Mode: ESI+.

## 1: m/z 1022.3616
{70.0655, 48%} C4H8N+
{72.0810, 32%} C4H10N+
{84.0446, 13%} C4H6NO+
{84.0809, 33%} C5H10N+
{86.0965, 60%} C5H12N+
{106.0652, 100%} C7H8N+
{110.0714, 9%} C5H8N3+
{120.0807, 22%} C8H10N+
{129.1026, 25%} C6H13N2O+
{136.0760, 11%} C8H10NO+
{174.0578, 9%} C7H12NO2S+
{191.0834, 7%}
{201.0659, 11%}
{324.1358, 7%}
{333.0902, 21%}
{475.7652, 7%}
{487.0098, 7%}
{673.0142, 6%} C25H17N6O11S3+
ID: Tentatively CC1(C)SC(CNC(=O)C(NC(=O)C(NC(=O)C(NC(=O)C(NC(=O)C(N)c2ccccc2)C2NC(C(=O)O)C(C)(C)S2)c2ccccc2)C2NC(C(=O)O)C(C)(C)S2)c2ccccc2)NC1C(=O)O or a related isomer (C47H59N9O11S3, [M+H]+). (p = 0.53). tR 4.0 min.
Chance of each structure for C47H59N9O11S3 [M+H]+: 53% CC1(C)SC(CNC(=O)C(NC(=O)C(NC(=O)C(NC(=O)C(NC(=O)C(N)c2ccccc2)C2NC(C(=O)O)C(C)(C)S2)c2ccccc2)C2NC(C(=O)O)C(C)(C)S2)c2ccccc2)NC1C(=O)O; 47% something else

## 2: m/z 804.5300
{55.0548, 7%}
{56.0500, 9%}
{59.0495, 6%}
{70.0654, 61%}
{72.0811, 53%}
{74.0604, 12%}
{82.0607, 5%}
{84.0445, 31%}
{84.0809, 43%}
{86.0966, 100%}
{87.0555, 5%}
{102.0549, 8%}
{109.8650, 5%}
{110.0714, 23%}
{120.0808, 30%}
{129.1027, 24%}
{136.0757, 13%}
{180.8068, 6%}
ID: Low-mass fragments fit 136.0757 C8H10NO+, 129.1027 C6H13N2O+, 120.0808 C8H10N+, 110.0714 C5H8N3+, 102.0549 C4H8NO2+, 87.0555 C3H7N2O+, 86.0966 C5H12N+, 84.0809 C5H10N+, 84.0445 C4H6NO+, 74.0604 C3H8NO+, 72.0811 C4H10N+, 70.0654 C4H8N+, 59.0495 C3H7O+, 56.0500 C3H6N+, 55.0548 C4H7+. No formula scored well. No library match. tR 5.5 min.

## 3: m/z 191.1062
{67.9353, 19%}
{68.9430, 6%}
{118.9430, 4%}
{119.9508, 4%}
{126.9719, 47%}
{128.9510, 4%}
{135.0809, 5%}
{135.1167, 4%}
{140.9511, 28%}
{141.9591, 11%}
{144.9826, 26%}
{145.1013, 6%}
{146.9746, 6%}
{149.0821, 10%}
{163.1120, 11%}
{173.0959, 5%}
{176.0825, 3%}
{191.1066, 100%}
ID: Ion formula C12H15O2+; adduct and structure open. Some main peaks are unassigned, so the spectrum may be mixed. tR 8.2 min.

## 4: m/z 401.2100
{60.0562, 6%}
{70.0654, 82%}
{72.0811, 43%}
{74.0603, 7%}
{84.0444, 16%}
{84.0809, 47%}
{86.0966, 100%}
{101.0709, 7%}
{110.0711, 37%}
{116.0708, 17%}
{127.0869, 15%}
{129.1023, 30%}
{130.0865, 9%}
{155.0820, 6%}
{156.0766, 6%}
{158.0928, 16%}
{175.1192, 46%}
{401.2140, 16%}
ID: Low-mass fragments fit 156.0766 C6H10N3O2+, 155.0820 C7H11N2O2+, 130.0865 C6H12NO2+, 129.1023 C6H13N2O+, 127.0869 C6H11N2O+, 116.0708 C5H10NO2+, 110.0711 C5H8N3+, 101.0709 C4H9N2O+, 86.0966 C5H12N+, 84.0809 C5H10N+, 84.0444 C4H6NO+, 74.0603 C3H8NO+, 72.0811 C4H10N+, 70.0654 C4H8N+. No formula scored well. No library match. tR 1.0 min.

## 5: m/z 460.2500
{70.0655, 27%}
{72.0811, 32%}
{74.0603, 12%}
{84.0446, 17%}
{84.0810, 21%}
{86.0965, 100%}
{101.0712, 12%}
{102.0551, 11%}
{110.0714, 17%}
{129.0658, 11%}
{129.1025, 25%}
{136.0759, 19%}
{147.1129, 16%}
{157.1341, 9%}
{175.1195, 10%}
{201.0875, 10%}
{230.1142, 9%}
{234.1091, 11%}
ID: Low-mass fragments fit 157.1341 C8H17N2O+, 147.1129 C6H15N2O2+, 136.0759 C8H10NO+, 129.1025 C6H13N2O+, 129.0658 C5H9N2O2+, 110.0714 C5H8N3+, 102.0551 C4H8NO2+, 101.0712 C4H9N2O+, 86.0965 C5H12N+, 84.0810 C5H10N+, 84.0446 C4H6NO+, 74.0603 C3H8NO+, 72.0811 C4H10N+, 70.0655 C4H8N+. No formula scored well. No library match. tR 0.7 min.

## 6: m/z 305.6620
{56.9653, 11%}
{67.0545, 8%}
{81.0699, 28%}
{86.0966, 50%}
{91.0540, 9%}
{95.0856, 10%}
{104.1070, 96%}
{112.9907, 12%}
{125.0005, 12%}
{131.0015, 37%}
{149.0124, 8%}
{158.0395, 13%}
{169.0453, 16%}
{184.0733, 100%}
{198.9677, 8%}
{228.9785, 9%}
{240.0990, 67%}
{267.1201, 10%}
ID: Low-mass fragments fit 104.1070 C5H14NO+, 95.0856 C7H11+, 91.0540 C7H7+, 86.0966 C5H12N+, 81.0699 C6H9+, 67.0545 C5H7+. No formula scored well. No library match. tR 6.5 min.

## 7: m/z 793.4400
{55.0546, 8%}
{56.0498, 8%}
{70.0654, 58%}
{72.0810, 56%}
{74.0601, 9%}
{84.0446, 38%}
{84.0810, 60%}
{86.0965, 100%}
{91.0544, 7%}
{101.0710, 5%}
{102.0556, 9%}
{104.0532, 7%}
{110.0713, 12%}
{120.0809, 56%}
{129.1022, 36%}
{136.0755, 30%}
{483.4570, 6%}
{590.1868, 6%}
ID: Low-mass fragments fit 129.1022 C6H13N2O+, 120.0809 C8H10N+, 110.0713 C5H8N3+, 102.0556 C4H8NO2+, 101.0710 C4H9N2O+, 91.0544 C7H7+, 86.0965 C5H12N+, 84.0810 C5H10N+, 84.0446 C4H6NO+, 74.0601 C3H8NO+, 72.0810 C4H10N+, 70.0654 C4H8N+, 56.0498 C3H6N+, 55.0546 C4H7+. No formula scored well. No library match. tR 5.3 min.

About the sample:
Organism or sample type: Mus musculus
Instrument: Q Exactive
Preparation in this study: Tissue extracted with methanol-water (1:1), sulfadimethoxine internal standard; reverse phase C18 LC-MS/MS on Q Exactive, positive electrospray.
Material: caecum
Extract: methanol-water (1:1)
Method: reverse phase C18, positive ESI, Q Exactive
Title: ABX 3D Mouse Plates 1-16
Keywords: 3DMouse
